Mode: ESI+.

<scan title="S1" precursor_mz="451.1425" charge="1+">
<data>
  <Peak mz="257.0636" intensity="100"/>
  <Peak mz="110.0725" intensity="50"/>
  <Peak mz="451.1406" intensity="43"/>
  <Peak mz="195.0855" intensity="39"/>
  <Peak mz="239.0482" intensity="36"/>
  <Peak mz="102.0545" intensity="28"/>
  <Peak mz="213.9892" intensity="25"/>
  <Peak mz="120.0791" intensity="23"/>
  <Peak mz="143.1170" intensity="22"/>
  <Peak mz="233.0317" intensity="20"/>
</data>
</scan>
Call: By mass alone: 102.0545 C4H8NO2+.

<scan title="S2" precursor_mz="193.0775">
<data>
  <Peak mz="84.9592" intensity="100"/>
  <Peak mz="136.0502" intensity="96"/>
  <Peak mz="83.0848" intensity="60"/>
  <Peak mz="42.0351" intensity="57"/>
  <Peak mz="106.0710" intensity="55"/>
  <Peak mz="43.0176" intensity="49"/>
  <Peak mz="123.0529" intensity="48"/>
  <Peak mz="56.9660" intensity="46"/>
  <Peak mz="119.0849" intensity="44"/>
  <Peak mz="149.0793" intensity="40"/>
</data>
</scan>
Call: By mass alone: 119.0849 C9H11+.

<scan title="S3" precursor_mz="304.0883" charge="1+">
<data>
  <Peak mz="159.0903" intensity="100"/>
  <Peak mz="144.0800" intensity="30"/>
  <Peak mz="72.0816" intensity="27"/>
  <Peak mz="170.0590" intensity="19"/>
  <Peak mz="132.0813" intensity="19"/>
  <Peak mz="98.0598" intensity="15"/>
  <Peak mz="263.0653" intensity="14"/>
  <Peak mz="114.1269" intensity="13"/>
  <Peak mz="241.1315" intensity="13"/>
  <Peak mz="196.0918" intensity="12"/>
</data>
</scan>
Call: By mass alone: 72.0816 C4H10N+.

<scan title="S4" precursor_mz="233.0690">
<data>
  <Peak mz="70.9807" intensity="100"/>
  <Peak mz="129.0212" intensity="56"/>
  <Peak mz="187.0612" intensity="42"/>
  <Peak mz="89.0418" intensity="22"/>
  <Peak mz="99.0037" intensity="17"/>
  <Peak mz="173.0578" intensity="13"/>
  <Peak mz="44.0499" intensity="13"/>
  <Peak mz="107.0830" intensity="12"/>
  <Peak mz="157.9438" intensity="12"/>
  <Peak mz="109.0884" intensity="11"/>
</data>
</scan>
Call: By mass alone: 44.0499 C2H6N+.

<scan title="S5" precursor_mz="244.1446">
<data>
  <Peak mz="85.0476" intensity="100"/>
  <Peak mz="70.0659" intensity="98" assignment="C4H8N+ (C10H10N2O lost)"/>
  <Peak mz="84.0807" intensity="91" assignment="C5H10N+ (C9H8N2O lost)"/>
  <Peak mz="84.0431" intensity="68" assignment="C4H6NO+ (C10H12N2 lost)"/>
  <Peak mz="86.0970" intensity="68" assignment="C5H12N+ (C9H6N2O lost)"/>
  <Peak mz="87.0999" intensity="35"/>
  <Peak mz="132.0418" intensity="29"/>
  <Peak mz="115.0832" intensity="28"/>
  <Peak mz="105.0333" intensity="28" assignment="C7H5O+ (C7H13N3 lost)"/>
  <Peak mz="110.0587" intensity="23" assignment="C6H8NO+ (C8H10N2 lost)"/>
</data>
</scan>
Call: Best ion formula, uncertain: C14H18N3O+.

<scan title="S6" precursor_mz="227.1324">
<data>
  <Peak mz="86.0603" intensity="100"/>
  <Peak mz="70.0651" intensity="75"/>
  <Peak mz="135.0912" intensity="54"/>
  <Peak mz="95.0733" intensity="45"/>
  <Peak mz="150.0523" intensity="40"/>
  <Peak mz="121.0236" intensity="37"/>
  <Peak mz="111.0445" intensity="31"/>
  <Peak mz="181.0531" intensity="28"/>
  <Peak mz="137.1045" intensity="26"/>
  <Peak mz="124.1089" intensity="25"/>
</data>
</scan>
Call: By mass alone: 135.0912 C8H11N2+, 70.0651 C4H8N+.

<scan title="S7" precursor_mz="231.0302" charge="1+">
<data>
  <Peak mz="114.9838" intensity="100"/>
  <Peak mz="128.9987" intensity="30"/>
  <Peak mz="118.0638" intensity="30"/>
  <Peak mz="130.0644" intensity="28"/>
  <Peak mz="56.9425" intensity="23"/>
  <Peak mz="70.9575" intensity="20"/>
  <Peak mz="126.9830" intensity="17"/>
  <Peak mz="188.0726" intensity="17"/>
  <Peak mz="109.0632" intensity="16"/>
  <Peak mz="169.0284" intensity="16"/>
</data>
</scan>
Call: By mass alone: 130.0644 C9H8N+.

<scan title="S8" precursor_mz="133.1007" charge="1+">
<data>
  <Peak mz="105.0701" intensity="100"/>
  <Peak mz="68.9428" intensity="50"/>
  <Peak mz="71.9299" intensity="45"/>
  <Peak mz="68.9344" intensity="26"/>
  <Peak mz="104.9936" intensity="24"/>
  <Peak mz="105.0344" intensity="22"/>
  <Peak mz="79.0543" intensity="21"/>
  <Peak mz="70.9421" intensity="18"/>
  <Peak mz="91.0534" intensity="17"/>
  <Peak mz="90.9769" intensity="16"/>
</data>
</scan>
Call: Best ion formula, uncertain: C10H13+. Much of the strong signal is not assigned to this ion.

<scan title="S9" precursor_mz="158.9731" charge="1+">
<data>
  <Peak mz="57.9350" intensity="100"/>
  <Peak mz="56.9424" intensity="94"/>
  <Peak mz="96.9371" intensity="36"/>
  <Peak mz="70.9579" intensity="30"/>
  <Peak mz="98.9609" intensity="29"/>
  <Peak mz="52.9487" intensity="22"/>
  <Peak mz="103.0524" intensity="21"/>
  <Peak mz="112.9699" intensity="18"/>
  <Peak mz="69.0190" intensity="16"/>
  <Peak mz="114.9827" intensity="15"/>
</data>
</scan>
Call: Reads as inorganic or metal-containing ion.

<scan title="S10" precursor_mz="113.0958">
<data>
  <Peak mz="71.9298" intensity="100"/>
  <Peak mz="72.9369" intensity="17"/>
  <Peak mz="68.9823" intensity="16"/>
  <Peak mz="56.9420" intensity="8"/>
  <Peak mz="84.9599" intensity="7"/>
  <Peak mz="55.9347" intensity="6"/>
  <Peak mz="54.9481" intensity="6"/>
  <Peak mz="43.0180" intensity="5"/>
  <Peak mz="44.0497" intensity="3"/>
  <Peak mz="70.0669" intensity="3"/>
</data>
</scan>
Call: Reads as inorganic or metal-containing ion.

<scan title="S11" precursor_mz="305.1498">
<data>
  <Peak mz="201.1019" intensity="100" assignment="C12H13N2O+ (C4H8O3 lost)"/>
  <Peak mz="185.0685" intensity="86" assignment="C8H11NO4+•"/>
  <Peak mz="231.0766" intensity="59" assignment="C12H11N2O3+ (C4H10O lost)"/>
  <Peak mz="287.1387" intensity="44" assignment="C16H19N2O3+ (H2O lost)"/>
  <Peak mz="305.1507" intensity="39" assignment="C16H21N2O4+ (precursor)"/>
  <Peak mz="247.0850" intensity="39" assignment="C13H13NO4+•"/>
  <Peak mz="132.0637" intensity="36"/>
  <Peak mz="164.8678" intensity="35"/>
  <Peak mz="109.1000" intensity="34" assignment="C8H13+ (C8H8N2O4 lost)"/>
  <Peak mz="262.1396" intensity="34"/>
</data>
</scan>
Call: Best ion formula, uncertain: C16H21N2O4+.

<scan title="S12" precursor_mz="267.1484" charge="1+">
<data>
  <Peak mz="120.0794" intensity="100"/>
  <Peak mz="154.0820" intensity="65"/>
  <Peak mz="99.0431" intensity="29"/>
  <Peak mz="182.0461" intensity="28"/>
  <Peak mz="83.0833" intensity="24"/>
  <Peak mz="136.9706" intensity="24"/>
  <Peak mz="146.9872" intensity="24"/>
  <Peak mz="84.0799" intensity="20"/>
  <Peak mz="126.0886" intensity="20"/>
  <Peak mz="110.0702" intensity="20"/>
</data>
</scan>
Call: By mass alone: 84.0799 C5H10N+.

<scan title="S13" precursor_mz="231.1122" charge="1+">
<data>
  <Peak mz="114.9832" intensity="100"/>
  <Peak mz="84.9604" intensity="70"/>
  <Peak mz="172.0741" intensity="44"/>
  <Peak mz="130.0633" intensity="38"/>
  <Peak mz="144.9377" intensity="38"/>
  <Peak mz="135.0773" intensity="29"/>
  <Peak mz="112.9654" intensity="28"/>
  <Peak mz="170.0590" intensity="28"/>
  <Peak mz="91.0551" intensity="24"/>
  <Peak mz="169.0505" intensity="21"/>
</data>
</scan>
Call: By mass alone: 91.0551 C7H7+.

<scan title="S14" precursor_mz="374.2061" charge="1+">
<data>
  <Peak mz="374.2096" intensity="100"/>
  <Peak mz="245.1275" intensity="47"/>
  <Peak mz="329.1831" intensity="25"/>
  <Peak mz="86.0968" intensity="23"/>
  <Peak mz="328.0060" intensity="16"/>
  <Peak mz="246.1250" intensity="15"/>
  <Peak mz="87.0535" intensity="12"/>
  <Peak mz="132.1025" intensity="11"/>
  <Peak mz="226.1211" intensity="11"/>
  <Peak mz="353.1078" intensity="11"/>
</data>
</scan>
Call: Losses from the precursor: CH3NO to 329.1831. By mass alone: 132.1025 C6H14NO2+, 86.0968 C5H12N+.

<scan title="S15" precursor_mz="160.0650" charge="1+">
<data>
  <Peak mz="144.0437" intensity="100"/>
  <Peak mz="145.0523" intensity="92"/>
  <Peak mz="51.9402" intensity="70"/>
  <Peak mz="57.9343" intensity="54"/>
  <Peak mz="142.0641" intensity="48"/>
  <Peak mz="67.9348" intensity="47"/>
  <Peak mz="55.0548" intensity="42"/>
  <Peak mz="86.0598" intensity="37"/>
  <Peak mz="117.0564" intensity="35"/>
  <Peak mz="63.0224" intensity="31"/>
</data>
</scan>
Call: By mass alone: 86.0598 C4H8NO+, 55.0548 C4H7+.

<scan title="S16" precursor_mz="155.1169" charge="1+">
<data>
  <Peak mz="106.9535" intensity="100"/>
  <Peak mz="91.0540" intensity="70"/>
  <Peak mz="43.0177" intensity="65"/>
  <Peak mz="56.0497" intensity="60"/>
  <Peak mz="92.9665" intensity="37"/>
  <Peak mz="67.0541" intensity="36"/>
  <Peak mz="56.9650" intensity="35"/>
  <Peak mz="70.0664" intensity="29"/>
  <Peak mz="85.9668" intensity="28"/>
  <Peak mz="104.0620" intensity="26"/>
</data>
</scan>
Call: By mass alone: 67.0541 C5H7+, 56.0497 C3H6N+, 43.0177 C2H3O+.

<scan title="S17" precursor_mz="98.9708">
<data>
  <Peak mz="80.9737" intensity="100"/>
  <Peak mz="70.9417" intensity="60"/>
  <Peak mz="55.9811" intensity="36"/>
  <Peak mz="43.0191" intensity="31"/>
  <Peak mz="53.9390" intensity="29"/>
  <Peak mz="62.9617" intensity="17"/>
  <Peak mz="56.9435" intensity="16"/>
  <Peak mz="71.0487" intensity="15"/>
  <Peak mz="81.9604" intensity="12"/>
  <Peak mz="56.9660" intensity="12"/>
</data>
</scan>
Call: Reads as inorganic or metal-containing ion.

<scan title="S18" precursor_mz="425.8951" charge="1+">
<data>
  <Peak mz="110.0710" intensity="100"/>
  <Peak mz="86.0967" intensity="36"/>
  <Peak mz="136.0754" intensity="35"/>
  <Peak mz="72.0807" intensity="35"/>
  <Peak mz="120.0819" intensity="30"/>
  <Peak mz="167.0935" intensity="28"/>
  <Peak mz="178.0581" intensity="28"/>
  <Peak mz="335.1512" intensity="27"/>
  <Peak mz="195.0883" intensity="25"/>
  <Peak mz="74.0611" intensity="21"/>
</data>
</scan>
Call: By mass alone: 86.0967 C5H12N+, 74.0611 C3H8NO+, 72.0807 C4H10N+.

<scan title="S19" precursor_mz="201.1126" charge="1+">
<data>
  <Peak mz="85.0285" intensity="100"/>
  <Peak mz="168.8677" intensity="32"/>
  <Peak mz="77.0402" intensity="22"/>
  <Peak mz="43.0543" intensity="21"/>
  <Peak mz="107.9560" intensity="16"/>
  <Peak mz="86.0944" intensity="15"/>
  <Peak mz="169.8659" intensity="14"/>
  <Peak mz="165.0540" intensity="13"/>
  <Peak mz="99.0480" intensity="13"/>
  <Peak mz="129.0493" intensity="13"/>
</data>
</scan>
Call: Likely formula C10H16O4 ([M+H]+, ion C10H17O4+). Much of the strong signal is not assigned to this ion.

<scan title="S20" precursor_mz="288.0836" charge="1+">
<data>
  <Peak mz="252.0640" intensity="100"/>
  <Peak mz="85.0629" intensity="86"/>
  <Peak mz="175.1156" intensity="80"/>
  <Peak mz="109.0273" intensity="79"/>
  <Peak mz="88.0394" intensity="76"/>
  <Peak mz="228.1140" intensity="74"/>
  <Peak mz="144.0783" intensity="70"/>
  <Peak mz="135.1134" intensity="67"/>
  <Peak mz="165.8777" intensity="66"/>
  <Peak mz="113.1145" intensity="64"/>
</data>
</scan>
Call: By mass alone: 88.0394 C3H6NO2+.

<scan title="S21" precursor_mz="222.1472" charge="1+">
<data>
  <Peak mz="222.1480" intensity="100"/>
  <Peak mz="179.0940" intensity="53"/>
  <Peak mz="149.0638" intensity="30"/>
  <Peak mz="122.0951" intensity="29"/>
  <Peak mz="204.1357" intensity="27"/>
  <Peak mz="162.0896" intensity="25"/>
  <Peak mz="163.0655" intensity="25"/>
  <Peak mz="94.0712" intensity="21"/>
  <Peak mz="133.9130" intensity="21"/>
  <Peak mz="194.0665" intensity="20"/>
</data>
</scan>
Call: Losses from the precursor: H2O to 204.1357.

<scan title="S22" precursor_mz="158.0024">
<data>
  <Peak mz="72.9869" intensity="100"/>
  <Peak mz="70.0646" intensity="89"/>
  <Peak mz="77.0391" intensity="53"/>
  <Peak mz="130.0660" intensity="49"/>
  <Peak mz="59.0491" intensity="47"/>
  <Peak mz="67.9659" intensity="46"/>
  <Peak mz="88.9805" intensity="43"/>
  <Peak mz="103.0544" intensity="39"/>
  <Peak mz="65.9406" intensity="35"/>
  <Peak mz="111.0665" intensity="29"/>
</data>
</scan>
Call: By mass alone: 77.0391 C6H5+.

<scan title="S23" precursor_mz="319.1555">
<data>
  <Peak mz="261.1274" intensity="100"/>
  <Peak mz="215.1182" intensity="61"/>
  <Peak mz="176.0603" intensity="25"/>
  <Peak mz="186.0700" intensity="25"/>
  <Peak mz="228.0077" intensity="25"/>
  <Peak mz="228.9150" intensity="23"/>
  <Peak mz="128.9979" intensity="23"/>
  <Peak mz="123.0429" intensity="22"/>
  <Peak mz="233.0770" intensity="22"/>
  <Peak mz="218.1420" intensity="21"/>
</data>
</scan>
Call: No annotation.

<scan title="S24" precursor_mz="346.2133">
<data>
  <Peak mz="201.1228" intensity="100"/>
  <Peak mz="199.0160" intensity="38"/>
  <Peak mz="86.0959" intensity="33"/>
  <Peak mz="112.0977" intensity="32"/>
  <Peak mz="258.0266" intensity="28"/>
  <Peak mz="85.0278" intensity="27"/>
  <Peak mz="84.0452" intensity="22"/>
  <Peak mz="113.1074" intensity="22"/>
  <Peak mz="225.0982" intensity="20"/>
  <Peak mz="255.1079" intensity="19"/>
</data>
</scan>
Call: By mass alone: 113.1074 C6H13N2+, 86.0959 C5H12N+, 85.0278 C4H5O2+, 84.0452 C4H6NO+.

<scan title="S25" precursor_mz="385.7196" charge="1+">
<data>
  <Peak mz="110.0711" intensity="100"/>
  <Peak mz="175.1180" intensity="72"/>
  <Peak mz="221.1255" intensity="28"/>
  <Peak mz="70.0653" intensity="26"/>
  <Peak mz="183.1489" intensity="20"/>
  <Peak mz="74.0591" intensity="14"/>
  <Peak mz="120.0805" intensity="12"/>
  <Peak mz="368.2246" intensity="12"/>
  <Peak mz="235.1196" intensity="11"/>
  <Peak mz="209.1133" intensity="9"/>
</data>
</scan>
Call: By mass alone: 120.0805 C8H10N+, 74.0591 C3H8NO+, 70.0653 C4H8N+.

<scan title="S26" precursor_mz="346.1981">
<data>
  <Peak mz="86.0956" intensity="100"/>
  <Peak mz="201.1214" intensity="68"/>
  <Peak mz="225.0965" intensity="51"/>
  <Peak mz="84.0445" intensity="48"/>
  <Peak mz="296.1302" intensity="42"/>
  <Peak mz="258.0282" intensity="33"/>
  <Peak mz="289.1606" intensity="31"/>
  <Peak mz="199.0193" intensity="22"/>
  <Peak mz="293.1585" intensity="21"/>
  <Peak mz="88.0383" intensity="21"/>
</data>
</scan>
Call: By mass alone: 88.0383 C3H6NO2+, 86.0956 C5H12N+, 84.0445 C4H6NO+.

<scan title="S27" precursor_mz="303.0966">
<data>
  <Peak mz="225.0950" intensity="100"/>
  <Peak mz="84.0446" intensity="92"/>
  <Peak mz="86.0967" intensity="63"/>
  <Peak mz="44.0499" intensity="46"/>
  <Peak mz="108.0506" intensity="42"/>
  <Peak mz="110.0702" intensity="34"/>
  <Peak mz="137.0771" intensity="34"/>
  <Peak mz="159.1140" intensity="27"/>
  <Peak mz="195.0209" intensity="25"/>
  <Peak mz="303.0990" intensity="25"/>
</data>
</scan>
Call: By mass alone: 86.0967 C5H12N+, 84.0446 C4H6NO+, 44.0499 C2H6N+.

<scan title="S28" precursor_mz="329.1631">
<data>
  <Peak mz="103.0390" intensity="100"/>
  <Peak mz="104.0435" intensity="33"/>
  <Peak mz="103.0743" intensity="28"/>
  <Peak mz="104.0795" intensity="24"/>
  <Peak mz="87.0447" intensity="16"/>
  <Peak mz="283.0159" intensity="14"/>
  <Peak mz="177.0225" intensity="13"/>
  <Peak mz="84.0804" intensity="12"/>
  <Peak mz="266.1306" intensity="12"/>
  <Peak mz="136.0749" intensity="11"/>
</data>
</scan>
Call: By mass alone: 103.0390 C4H7O3+, 87.0447 C4H7O2+, 84.0804 C5H10N+.

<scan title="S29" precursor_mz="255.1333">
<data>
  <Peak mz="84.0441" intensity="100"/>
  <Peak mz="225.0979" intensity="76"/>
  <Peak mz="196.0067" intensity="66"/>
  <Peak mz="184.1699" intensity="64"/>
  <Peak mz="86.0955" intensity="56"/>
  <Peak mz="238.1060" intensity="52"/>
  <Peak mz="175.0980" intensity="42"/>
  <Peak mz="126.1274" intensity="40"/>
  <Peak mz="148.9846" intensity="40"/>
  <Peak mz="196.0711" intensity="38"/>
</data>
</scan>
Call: Losses from the precursor: NH3 to 238.1060. By mass alone: 126.1274 C8H16N+, 86.0955 C5H12N+, 84.0441 C4H6NO+.

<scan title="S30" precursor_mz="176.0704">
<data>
  <Peak mz="130.0647" intensity="100" assignment="C9H8N+ (CH2O2 lost)"/>
  <Peak mz="118.0653" intensity="57" assignment="C8H8N+ (C2H2O2 lost)"/>
  <Peak mz="103.0531" intensity="24" assignment="C8H7+ (C2H3NO2 lost)"/>
  <Peak mz="91.0536" intensity="20" assignment="C7H7+ (C3H3NO2 lost)"/>
  <Peak mz="148.0129" intensity="14"/>
  <Peak mz="116.9924" intensity="13"/>
  <Peak mz="94.0670" intensity="12"/>
  <Peak mz="61.0291" intensity="12" assignment="C2H5O2+ (C8H5N lost)"/>
  <Peak mz="66.9845" intensity="9"/>
  <Peak mz="159.0395" intensity="9"/>
</data>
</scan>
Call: Likely formula C10H9NO2 ([M+H]+, ion C10H10NO2+).

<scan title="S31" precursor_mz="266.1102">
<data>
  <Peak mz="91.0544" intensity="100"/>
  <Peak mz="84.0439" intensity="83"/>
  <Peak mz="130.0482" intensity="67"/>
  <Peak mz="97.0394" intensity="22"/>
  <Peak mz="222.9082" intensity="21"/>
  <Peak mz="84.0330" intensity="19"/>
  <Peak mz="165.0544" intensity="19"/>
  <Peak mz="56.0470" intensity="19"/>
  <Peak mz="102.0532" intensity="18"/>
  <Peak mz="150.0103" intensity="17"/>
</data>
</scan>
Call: By mass alone: 97.0394 C4H5N2O+, 84.0439 C4H6NO+.

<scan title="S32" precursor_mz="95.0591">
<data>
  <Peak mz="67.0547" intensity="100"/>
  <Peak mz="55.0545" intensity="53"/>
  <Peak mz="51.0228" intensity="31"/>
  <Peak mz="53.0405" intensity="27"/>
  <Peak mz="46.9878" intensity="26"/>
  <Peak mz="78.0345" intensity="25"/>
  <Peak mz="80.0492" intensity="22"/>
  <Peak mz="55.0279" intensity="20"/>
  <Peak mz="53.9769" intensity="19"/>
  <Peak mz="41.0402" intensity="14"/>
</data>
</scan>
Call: By mass alone: 80.0492 C5H6N+, 78.0345 C5H4N+, 67.0547 C5H7+, 55.0279 C2H3N2+, 51.0228 C4H3+.

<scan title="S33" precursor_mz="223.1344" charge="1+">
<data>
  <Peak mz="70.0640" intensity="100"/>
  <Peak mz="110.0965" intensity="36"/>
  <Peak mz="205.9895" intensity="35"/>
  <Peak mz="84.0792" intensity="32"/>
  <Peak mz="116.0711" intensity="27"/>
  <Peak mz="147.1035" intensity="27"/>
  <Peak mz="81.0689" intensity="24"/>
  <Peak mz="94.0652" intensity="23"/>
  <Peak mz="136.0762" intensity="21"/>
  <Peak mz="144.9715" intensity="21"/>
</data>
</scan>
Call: No confident match or formula.

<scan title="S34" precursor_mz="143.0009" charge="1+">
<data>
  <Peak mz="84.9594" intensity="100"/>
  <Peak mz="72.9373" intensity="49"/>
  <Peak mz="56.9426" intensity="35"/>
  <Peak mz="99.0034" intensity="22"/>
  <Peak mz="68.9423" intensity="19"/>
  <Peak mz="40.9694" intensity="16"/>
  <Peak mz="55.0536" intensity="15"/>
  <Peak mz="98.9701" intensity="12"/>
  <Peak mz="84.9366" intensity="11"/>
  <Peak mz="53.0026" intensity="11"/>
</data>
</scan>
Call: Unassigned.

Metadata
Source: Homo sapiens
Acquired on: 6545 Q-TOF LC/MS
Project: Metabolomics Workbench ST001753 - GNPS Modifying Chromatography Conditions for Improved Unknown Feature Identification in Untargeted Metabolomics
